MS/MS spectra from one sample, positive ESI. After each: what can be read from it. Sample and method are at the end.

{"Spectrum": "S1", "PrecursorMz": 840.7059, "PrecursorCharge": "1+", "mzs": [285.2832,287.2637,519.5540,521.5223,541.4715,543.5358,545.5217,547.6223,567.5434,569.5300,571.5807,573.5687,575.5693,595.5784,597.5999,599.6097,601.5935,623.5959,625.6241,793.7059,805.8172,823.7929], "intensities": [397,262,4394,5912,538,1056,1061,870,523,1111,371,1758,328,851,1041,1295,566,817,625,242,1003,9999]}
Ion formula probably C53H94NO6+. This scan alone may not settle the call. Some main peaks are unassigned, so the spectrum may be mixed. RT = 26.1 min

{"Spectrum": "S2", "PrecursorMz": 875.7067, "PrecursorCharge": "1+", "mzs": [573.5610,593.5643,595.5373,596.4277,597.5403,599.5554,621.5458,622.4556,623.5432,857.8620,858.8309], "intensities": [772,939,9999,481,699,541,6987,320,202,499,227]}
Composition C55H96NaO6+; not identified further. This scan alone may not settle the call. RT = 26.8 min

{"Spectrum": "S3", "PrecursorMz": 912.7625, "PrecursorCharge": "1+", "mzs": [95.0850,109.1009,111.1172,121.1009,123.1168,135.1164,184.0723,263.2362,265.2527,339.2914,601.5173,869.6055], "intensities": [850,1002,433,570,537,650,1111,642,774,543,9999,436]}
Ion formula probably C57H102NO7+. RT = 26.4 min.
Peak formulas, by exact mass: 95.0850 C7H11+; 109.1009 C8H13+; 111.1172 C8H15+; 121.1009 C9H13+; 123.1168 C9H15+; 135.1164 C10H15+; 184.0723 C9H12O4+•; 263.2362 C18H31O+; 265.2527 C18H33O+; 601.5173 C39H69O4+

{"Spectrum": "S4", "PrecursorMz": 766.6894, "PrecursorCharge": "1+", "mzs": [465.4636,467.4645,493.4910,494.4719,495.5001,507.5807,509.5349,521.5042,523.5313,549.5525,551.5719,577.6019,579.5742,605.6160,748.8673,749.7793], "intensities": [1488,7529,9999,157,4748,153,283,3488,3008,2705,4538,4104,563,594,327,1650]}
Composition C47H92NO6+; not identified further. This scan alone may not settle the call. RT = 26.8 min

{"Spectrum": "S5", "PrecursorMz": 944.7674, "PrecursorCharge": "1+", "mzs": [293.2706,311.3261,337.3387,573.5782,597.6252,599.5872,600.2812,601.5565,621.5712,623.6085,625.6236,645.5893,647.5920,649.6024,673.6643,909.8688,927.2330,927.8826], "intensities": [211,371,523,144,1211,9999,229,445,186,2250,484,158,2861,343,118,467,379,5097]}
Ion formula probably C61H102NO6+. This scan alone may not settle the call. RT = 26.5 min

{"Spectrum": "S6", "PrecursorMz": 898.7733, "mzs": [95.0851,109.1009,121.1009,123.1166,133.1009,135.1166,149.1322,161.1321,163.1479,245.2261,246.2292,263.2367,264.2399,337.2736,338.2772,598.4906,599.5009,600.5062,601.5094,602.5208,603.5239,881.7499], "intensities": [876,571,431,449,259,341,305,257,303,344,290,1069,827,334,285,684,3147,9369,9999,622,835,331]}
Composition C57H102NO6+; not identified further. What was isolated is the M+2 isotope of that ion. RT = 26.9 min

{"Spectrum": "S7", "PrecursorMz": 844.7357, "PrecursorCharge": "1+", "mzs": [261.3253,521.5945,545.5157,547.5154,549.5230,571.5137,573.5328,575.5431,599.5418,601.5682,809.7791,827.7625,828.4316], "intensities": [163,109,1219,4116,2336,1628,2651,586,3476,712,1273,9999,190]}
Ion formula probably C53H98NO6+. RT = 26.9 min

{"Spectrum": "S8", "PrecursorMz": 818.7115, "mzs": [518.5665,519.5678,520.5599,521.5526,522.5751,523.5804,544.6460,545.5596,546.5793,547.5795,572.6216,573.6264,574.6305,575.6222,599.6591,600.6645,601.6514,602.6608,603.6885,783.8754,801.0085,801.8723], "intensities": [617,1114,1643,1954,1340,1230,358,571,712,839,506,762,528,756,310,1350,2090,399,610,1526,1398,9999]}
Ion formula probably C51H94NO6+. What was isolated is the M+2 isotope of that ion. RT = 26.3 min

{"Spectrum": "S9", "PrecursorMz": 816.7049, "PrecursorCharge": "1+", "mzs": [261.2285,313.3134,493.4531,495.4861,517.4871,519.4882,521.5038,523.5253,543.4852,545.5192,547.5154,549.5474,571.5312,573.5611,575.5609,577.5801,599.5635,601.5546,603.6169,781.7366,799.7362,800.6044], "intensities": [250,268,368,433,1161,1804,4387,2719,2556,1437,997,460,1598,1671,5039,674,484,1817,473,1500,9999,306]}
Ion formula probably C51H94NO6+. RT = 26.5 min

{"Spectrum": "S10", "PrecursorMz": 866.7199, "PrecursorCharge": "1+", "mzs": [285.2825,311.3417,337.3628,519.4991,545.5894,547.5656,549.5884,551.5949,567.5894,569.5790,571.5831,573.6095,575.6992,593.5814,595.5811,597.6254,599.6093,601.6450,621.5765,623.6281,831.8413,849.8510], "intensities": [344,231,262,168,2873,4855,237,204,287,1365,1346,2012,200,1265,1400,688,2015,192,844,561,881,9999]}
Ion formula probably C55H96NO6+. RT = 26.2 min

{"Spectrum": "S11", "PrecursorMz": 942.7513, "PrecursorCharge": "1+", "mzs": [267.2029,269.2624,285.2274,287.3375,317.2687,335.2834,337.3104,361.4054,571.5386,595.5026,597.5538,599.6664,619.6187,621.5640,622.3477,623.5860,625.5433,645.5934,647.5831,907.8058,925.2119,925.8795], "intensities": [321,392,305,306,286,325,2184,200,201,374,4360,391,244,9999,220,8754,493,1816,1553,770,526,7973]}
Ion formula probably C61H100NO6+. RT = 26.2 min

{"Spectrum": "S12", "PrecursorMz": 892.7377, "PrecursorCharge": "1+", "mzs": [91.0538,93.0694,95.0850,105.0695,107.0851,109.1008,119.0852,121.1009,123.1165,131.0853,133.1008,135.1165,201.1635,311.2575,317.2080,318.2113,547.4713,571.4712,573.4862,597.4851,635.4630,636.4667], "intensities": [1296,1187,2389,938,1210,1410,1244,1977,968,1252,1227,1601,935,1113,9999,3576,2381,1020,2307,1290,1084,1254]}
Composition C57H98NO6+; not identified further. Class: Glycerolipids. Confidence 0.91. RT = 26.4 min.
Peak formulas, by exact mass: 91.0538 C7H7+; 93.0694 C7H9+; 95.0850 C7H11+; 105.0695 C8H9+; 107.0851 C8H11+; 109.1008 C8H13+; 119.0852 C9H11+; 121.1009 C9H13+; 123.1165 C9H15+; 131.0853 C10H11+; 133.1008 C10H13+; 135.1165 C10H15+; 201.1635 C15H21+; 311.2575 C19H35O3+; 547.4713 C35H63O4+; 571.4712 C37H63O4+; 573.4862 C37H65O4+; 597.4851 C39H65O4+; 635.4630 C41H63O5+

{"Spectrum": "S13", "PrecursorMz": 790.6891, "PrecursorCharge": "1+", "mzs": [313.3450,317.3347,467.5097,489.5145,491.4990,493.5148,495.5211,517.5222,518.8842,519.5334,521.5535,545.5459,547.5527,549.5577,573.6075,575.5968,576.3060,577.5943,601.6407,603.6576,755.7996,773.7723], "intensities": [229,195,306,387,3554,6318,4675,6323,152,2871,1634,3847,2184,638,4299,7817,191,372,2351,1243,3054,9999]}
Ion formula probably C49H92NO6+. This scan alone may not settle the call. RT = 26.3 min

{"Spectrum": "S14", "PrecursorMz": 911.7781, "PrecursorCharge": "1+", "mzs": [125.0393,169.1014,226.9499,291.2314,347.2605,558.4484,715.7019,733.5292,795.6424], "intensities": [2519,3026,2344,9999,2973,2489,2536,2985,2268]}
Ion formula probably C57H103N2O6+. Another ion of the same compound would help confirm this. Confidence 0.73. RT = 26.9 min.
Peak formulas, by exact mass: 169.1014 C13H13+; 291.2314 C19H31O2+; 347.2605 C25H33N+•; 558.4484 C35H60NO4+

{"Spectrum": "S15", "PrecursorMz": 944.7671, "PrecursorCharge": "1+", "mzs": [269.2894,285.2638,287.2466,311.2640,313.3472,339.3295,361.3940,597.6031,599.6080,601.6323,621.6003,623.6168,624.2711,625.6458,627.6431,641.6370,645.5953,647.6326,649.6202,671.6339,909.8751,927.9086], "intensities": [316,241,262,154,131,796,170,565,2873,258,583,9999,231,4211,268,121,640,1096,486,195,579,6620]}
Composition C61H102NO6+; not identified further. RT = 26.7 min

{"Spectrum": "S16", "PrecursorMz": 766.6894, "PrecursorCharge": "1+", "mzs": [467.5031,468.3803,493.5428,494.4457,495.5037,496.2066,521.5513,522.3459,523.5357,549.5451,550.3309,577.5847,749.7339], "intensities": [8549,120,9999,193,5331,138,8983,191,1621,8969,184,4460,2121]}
Ion formula probably C47H92NO6+. This scan alone may not settle the call. Confidence 0.76. RT = 26.6 min

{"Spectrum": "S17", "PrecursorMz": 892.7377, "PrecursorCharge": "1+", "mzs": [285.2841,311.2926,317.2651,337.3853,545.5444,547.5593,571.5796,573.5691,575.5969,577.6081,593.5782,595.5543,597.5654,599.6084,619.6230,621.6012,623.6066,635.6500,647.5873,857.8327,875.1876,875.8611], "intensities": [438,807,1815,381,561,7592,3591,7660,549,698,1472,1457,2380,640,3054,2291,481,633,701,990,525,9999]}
Composition C57H98NO6+; not identified further. This scan alone may not settle the call. RT = 26.4 min

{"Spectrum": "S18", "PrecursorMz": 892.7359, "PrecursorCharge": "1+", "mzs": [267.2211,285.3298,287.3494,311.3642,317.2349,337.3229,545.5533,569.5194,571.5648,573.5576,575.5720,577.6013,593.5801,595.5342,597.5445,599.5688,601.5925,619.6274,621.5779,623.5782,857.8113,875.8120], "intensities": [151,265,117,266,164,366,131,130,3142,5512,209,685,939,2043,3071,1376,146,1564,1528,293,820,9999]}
Composition C57H98NO6+; not identified further. This scan alone may not settle the call. RT = 26.2 min

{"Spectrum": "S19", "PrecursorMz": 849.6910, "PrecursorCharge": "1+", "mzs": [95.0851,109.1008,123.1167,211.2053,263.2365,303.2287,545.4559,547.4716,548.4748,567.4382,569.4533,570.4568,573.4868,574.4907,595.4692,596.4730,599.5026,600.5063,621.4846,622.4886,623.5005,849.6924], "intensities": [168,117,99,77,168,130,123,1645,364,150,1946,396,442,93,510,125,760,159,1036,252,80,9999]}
Ion formula probably C53H94NaO6+. RT = 26.8 min.
Peak formulas, by exact mass: 95.0851 C7H11+; 109.1008 C8H13+; 123.1167 C9H15+; 263.2365 C18H31O+; 303.2287 C18H32NaO2+; 545.4559 C35H61O4+; 547.4716 C35H63O4+; 573.4868 C37H65O4+; 599.5026 C39H67O4+; 621.4846 C39H66NaO4+; 849.6924 precursor

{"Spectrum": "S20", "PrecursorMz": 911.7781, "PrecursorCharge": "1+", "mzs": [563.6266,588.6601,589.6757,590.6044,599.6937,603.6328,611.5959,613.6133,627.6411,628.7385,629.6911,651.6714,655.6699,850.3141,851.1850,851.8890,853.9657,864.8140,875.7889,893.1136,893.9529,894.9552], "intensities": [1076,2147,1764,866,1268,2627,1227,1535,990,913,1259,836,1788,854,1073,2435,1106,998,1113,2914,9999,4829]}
Ion formula probably C57H103N2O6+. Another ion of the same compound would help confirm this. RT = 26.9 min

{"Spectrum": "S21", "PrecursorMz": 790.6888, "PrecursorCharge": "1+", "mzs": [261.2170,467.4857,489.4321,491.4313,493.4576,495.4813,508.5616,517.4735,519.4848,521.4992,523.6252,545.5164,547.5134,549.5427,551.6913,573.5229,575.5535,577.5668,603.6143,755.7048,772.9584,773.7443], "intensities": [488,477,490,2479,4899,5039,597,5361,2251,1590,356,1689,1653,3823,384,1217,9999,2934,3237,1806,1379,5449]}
Composition C49H92NO6+; not identified further. This scan alone may not settle the call. RT = 26.4 min

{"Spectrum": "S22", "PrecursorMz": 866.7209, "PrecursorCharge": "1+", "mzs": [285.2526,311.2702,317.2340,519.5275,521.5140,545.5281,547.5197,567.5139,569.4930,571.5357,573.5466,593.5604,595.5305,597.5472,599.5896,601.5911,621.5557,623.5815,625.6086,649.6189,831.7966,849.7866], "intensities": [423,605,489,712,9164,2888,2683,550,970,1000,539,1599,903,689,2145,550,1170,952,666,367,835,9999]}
Ion formula probably C55H96NO6+. RT = 26.3 min

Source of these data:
Mass spectrometer: LTQ Velos ETD
Method: LC-MS/MS lipidomics positive mode
Run type: pooled QC
Data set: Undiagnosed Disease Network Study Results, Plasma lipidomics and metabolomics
